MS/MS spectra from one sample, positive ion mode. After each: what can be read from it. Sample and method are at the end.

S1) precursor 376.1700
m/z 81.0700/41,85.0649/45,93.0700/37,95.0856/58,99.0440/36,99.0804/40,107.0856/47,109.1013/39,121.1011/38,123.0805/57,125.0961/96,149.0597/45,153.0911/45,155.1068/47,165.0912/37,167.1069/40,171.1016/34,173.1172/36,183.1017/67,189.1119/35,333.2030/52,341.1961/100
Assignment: Low-mass fragments fit 121.1011 C9H13+, 109.1013 C8H13+, 107.0856 C8H11+, 95.0856 C7H11+, 93.0700 C7H9+, 81.0700 C6H9+. Retention time: 3.3 min.

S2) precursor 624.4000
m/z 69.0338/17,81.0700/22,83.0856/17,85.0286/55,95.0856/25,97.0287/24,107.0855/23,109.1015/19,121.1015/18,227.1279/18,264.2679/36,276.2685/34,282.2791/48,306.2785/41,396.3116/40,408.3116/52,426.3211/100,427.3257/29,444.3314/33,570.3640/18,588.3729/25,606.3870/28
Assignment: Precursor loses H2O to 606.3870. Low-mass fragments fit 121.1015 C9H13+, 109.1015 C8H13+, 107.0855 C8H11+, 95.0856 C7H11+, 85.0286 C4H5O2+, 83.0856 C6H11+, 81.0700 C6H9+. Ranked ion formulas (unconfirmed): C36H54N3O6+ (score 0.11, explains 96%). Retention time: 3.5 min.

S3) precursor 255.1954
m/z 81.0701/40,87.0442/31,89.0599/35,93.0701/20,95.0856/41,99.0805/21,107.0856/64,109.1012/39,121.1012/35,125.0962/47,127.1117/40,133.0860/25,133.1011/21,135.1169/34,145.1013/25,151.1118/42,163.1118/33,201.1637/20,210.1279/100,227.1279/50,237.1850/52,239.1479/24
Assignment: C15H27O3+; most likely C15H26O3 as [M+H]+. No structure assigned. Confidence 0.92. Retention time: 3.5 min.
Assigned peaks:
- 81.0701: C6H9+
- 87.0442: C4H7O2+
- 93.0701: C7H9+
- 95.0856: C7H11+
- 99.0805: C6H11O+
- 107.0856: C8H11+
- 109.1012: C8H13+
- 121.1012: C9H13+
- 125.0962: C8H13O+
- 127.1117: C8H15O+
- 133.1011: C10H13+
- 135.1169: C10H15+
- 151.1118: C10H15O+
- 201.1637: C15H21+ (loss of 3 H2O)
- 237.1850: C15H25O2+ (loss of H2O)

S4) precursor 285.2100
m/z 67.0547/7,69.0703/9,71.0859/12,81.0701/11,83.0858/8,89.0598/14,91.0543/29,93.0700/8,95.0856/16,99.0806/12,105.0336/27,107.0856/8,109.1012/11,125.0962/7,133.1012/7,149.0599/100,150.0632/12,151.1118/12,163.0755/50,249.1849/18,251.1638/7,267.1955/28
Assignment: Low-mass fragments fit 109.1012 C8H13+, 107.0856 C8H11+, 95.0856 C7H11+, 93.0700 C7H9+, 83.0858 C6H11+, 81.0701 C6H9+, 71.0859 C5H11+, 69.0703 C5H9+, 67.0547 C5H7+. Retention time: 3.6 min.

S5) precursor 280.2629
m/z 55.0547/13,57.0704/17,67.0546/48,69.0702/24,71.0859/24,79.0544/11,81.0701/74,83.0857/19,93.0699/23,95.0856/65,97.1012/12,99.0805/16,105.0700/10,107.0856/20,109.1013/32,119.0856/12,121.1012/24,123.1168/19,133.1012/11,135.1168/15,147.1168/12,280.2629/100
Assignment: Tentatively the lipid SPB 18:2;O2 (C18H35NO2, [M+H-H2O]+). Confidence 0.64. Retention time: 3.6 min.
Assigned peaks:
- 55.0547: C4H7+
- 57.0704: C4H9+
- 67.0546: C5H7+
- 69.0702: C5H9+
- 71.0859: C5H11+
- 79.0544: C6H7+
- 81.0701: C6H9+
- 83.0857: C6H11+
- 93.0699: C7H9+
- 95.0856: C7H11+
- 97.1012: C7H13+
- 99.0805: C6H11O+
- 105.0700: C8H9+
- 107.0856: C8H11+
- 109.1013: C8H13+
- 119.0856: C9H11+
- 121.1012: C9H13+
- 123.1168: C9H15+
- 133.1012: C10H13+
- 135.1168: C10H15+
- 147.1168: C11H15+
- 280.2629: precursor

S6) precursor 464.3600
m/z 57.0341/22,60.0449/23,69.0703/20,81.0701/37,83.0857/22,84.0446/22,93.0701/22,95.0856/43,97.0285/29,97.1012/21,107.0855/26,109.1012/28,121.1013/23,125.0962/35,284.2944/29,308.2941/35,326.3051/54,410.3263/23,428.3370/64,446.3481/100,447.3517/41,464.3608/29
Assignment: Tentative composition C24H50NO7+. This ion alone may not settle the call. Confidence 0.69. Retention time: 3.8 min.
Assigned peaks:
- 57.0341: C3H5O+
- 60.0449: C2H6NO+
- 69.0703: C5H9+
- 81.0701: C6H9+
- 83.0857: C6H11+
- 84.0446: C4H6NO+
- 93.0701: C7H9+
- 95.0856: C7H11+
- 97.0285: C5H5O2+
- 97.1012: C7H13+
- 107.0855: C8H11+
- 109.1012: C8H13+
- 121.1013: C9H13+
- 125.0962: C8H13O+
- 284.2944: C18H38NO+
- 326.3051: C20H40NO2+
- 410.3263: C24H44NO4+ (loss of 3 H2O)
- 428.3370: C24H46NO5+ (loss of 2 H2O)
- 446.3481: C24H48NO6+ (loss of H2O)
- 464.3608: precursor

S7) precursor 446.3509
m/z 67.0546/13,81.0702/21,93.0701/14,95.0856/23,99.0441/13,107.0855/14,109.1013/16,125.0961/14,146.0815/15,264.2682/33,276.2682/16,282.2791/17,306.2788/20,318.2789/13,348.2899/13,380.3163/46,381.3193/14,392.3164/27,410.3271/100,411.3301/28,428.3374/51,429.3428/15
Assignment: C24H48NO6+; most likely C24H47NO6 as [M+H]+. No structure assigned. Confidence 0.79. Retention time: 3.8 min.
Assigned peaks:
- 67.0546: C5H7+
- 81.0702: C6H9+
- 93.0701: C7H9+
- 95.0856: C7H11+
- 99.0441: C5H7O2+
- 107.0855: C8H11+
- 109.1013: C8H13+
- 125.0961: C8H13O+
- 146.0815: C6H12NO3+
- 264.2682: C18H34N+
- 282.2791: C18H36NO+
- 318.2789: C21H36NO+
- 348.2899: C22H38NO2+ (loss of C2H10O4)
- 380.3163: C23H42NO3+ (loss of CH6O3)
- 392.3164: C24H42NO3+ (loss of 3 H2O)
- 410.3271: C24H44NO4+ (loss of 2 H2O)
- 428.3374: C24H46NO5+ (loss of H2O)

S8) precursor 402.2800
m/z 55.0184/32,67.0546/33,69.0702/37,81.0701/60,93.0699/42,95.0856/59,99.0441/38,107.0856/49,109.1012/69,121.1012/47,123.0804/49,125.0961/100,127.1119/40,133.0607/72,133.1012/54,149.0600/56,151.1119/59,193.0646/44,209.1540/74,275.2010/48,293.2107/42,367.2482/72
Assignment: Low-mass fragments fit 133.1012 C10H13+, 121.1012 C9H13+, 109.1012 C8H13+, 107.0856 C8H11+, 95.0856 C7H11+, 93.0699 C7H9+, 81.0701 C6H9+, 69.0702 C5H9+, 67.0546 C5H7+, 55.0184 C3H3O+. Retention time: 3.8 min.

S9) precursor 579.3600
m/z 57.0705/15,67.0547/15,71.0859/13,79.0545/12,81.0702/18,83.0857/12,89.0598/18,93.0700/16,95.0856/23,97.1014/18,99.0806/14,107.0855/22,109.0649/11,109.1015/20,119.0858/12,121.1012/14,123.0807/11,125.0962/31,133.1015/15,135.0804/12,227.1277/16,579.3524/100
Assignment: Low-mass fragments fit 133.1015 C10H13+, 121.1012 C9H13+, 119.0858 C9H11+, 109.1015 C8H13+, 107.0855 C8H11+, 97.1014 C7H13+, 95.0856 C7H11+, 93.0700 C7H9+, 89.0598 C4H9O2+, 83.0857 C6H11+, 81.0702 C6H9+, 79.0545 C6H7+, 71.0859 C5H11+, 67.0547 C5H7+, 57.0705 C4H9+. Ranked ion formulas (unconfirmed): C36H52O4P+ (score 0.14, explains 100%). Retention time: 4.0 min.

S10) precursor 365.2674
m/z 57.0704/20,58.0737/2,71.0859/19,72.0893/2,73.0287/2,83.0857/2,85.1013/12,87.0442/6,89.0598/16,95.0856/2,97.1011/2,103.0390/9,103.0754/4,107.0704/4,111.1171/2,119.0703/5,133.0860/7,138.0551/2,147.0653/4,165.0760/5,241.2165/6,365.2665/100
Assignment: Low-mass fragments fit 119.0703 C5H11O3+, 111.1171 C8H15+, 107.0704 C4H11O3+, 103.0390 C4H7O3+, 97.1011 C7H13+, 95.0856 C7H11+, 89.0598 C4H9O2+, 87.0442 C4H7O2+, 85.1013 C6H13+, 83.0857 C6H11+, 73.0287 C3H5O2+, 71.0859 C5H11+, 57.0704 C4H9+. Retention time: 4.6 min.

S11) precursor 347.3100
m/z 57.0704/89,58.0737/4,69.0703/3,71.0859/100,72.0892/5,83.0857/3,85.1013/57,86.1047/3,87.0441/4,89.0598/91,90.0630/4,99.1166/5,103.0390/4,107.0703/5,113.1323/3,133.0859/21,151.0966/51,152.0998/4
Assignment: Low-mass fragments fit 107.0703 C4H11O3+, 89.0598 C4H9O2+, 85.1013 C6H13+, 71.0859 C5H11+, 57.0704 C4H9+. Retention time: 4.8 min.

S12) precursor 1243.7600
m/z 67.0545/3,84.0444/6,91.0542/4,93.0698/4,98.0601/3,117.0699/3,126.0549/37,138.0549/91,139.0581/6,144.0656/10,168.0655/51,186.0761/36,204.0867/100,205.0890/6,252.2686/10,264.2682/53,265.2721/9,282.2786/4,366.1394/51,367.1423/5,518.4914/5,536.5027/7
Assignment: [M+H]+ of C60H110N2O24; a weak lead is iGb4Cer t18:0/16:1, CCCCCCC=CCCCCCCCC(=O)NC(COC1OC(CO)C(OC2OC(CO)C(O)C(OC3OC(CO)C(O)C(OC4OC(CO)C(O)C(O)C4NC(C)=O)C3O)C2O)C(O)C1O)C(O)C(O)CCCCCCCCCCCCCC or something close to it. Likely class: Sphingolipids. Confidence 0.52. Retention time: 4.9 min.
Assigned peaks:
- 84.0444: C4H6NO+
- 91.0542: C7H7+
- 126.0549: C6H8NO2+
- 138.0549: C7H8NO2+
- 144.0656: C6H10NO3+
- 168.0655: C8H10NO3+
- 186.0761: C8H12NO4+
- 204.0867: C8H14NO5+
- 252.2686: C17H34N+
- 264.2682: C18H34N+
- 282.2786: C18H36NO+
- 366.1394: C14H24NO10+
- 518.4914: C34H64NO2+

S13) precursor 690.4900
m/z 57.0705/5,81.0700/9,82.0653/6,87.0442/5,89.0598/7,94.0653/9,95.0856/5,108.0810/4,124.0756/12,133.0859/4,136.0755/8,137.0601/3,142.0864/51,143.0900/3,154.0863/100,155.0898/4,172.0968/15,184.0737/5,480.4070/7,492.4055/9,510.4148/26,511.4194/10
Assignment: Low-mass fragments fit 94.0653 C6H8N+, 89.0598 C4H9O2+, 87.0442 C4H7O2+, 82.0653 C5H8N+, 81.0700 C6H9+, 57.0705 C4H9+. Ranked ion formulas (unconfirmed): C40H68NO8+ (score 0.20, explains 97%). Retention time: 4.9 min.

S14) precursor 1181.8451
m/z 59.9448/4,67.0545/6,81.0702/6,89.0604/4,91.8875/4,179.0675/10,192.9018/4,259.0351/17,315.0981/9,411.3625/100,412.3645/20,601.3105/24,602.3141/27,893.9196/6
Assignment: C70H117O14+; most likely C35H58O7 as [2M+H]+. No structure assigned. This ion alone may not settle the call. Confidence 0.71. Retention time: 5.1 min.
Assigned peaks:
- 67.0545: C5H7+
- 81.0702: C6H9+
- 411.3625: C29H47O+

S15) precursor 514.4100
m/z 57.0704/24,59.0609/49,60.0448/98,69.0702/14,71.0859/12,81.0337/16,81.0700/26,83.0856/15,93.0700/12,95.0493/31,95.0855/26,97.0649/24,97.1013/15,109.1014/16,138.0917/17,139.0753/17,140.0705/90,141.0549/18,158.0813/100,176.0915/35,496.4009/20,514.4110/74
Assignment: Tentative composition C29H56NO6+. A better scan would help confirm this. Confidence 0.86. Retention time: 5.1 min.
Assigned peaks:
- 57.0704: C4H9+
- 60.0448: C2H6NO+
- 69.0702: C5H9+
- 71.0859: C5H11+
- 81.0337: C5H5O+
- 81.0700: C6H9+
- 83.0856: C6H11+
- 93.0700: C7H9+
- 95.0493: C6H7O+
- 95.0855: C7H11+
- 97.0649: C6H9O+
- 97.1013: C7H13+
- 109.1014: C8H13+
- 138.0917: C8H12NO+
- 139.0753: C8H11O2+
- 140.0705: C7H10NO2+
- 141.0549: C7H9O3+
- 158.0813: C7H12NO3+
- 176.0915: C7H14NO4+
- 496.4009: C29H54NO5+ (loss of H2O)
- 514.4110: precursor

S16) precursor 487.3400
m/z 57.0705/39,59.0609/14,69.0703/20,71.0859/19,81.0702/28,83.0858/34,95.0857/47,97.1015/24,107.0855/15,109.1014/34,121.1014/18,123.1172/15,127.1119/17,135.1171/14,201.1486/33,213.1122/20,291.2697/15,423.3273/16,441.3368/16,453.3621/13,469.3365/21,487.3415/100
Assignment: C25H52KO6+; most likely C25H52O6 as [M+K]+. No structure assigned. This ion alone may not settle the call. Confidence 0.78. Retention time: 5.3 min.
Assigned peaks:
- 57.0705: C4H9+
- 69.0703: C5H9+
- 71.0859: C5H11+
- 81.0702: C6H9+
- 83.0858: C6H11+
- 95.0857: C7H11+
- 97.1015: C7H13+
- 107.0855: C8H11+
- 109.1014: C8H13+
- 121.1014: C9H13+
- 123.1172: C9H15+
- 127.1119: C8H15O+
- 135.1171: C10H15+
- 201.1486: C11H21O3+
- 441.3368: C24H50KO4+ (loss of CH2O2)
- 487.3415: precursor

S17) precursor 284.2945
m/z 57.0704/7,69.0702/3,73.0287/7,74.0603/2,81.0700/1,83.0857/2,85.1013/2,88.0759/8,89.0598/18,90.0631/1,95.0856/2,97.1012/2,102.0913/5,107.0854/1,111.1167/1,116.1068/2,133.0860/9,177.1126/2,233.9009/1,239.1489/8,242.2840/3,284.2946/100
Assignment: Tentative composition C18H38NO+. Retention time: 5.4 min.

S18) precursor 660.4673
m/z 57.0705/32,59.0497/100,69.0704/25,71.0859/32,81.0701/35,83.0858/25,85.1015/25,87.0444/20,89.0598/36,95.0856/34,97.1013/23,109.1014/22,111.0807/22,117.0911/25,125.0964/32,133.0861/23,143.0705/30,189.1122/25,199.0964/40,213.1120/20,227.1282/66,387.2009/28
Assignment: Tentative composition C35H66NO10+. Retention time: 5.4 min.
Assigned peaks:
- 57.0705: C4H9+
- 59.0497: C3H7O+
- 69.0704: C5H9+
- 71.0859: C5H11+
- 81.0701: C6H9+
- 83.0858: C6H11+
- 85.1015: C6H13+
- 87.0444: C4H7O2+
- 95.0856: C7H11+
- 97.1013: C7H13+
- 109.1014: C8H13+
- 111.0807: C7H11O+
- 117.0911: C6H13O2+
- 125.0964: C8H13O+
- 143.0705: C7H11O3+
- 189.1122: C9H17O4+
- 199.0964: C10H15O4+
- 213.1120: C11H17O4+
- 227.1282: C12H19O4+
- 387.2009: C19H31O8+

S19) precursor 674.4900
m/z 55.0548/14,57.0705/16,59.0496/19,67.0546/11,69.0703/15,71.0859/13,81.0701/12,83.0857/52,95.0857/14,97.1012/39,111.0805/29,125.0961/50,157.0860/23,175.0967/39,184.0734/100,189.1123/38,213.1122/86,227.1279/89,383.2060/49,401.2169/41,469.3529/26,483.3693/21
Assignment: Low-mass fragments fit 97.1012 C7H13+, 95.0857 C7H11+, 83.0857 C6H11+, 81.0701 C6H9+, 71.0859 C5H11+, 69.0703 C5H9+, 67.0546 C5H7+, 59.0496 C3H7O+, 57.0705 C4H9+, 55.0548 C4H7+. Retention time: 5.5 min.

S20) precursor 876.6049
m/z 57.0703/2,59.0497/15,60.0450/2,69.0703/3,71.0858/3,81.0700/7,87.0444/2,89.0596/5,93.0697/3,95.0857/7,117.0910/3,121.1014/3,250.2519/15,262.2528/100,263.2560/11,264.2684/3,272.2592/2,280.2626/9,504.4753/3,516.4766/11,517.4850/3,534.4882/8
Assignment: Tentatively the lipid Hex2Cer 34:2;O3 (C46H85NO14, [M+H]+). Confidence 0.79. Retention time: 5.6 min.
Assigned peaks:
- 59.0497: C3H7O+
- 81.0700: C6H9+
- 89.0596: C4H9O2+
- 95.0857: C7H11+
- 250.2519: C17H32N+
- 262.2528: C18H32N+
- 280.2626: C18H34NO+
- 516.4766: C34H62NO2+
- 534.4882: C34H64NO3+

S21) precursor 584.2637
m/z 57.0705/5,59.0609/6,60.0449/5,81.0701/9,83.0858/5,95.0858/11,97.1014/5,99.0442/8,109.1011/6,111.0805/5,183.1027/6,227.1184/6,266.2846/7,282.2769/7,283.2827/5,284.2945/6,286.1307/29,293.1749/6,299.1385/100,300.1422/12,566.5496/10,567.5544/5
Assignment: Low-mass fragments fit 109.1011 C8H13+, 95.0858 C7H11+, 81.0701 C6H9+, 59.0609 C2H7N2+, 57.0705 C4H9+. Retention time: 5.6 min.

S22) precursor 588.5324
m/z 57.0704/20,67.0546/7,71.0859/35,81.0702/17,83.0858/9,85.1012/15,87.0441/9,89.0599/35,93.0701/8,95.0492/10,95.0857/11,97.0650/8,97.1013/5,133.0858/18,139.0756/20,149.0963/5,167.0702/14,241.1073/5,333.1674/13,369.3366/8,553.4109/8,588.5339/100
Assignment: Tentative composition C36H71NNaO3+. Confidence 0.63. Retention time: 5.6 min.
Assigned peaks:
- 57.0704: C4H9+
- 67.0546: C5H7+
- 71.0859: C5H11+
- 81.0702: C6H9+
- 83.0858: C6H11+
- 85.1012: C6H13+
- 87.0441: C4H7O2+
- 93.0701: C7H9+
- 95.0492: C6H7O+
- 95.0857: C7H11+
- 97.0650: C6H9O+
- 97.1013: C7H13+
- 139.0756: C8H11O2+
- 149.0963: C10H13O+
- 369.3366: C23H45O3+
- 588.5339: precursor

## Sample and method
Sample origin: Homo sapiens
Instrument: Q Exactive
Sample metadata: extract: ethanol-water (9:1); time: day 2; method: C18 reverse phase, positive ESI, Q Exactive
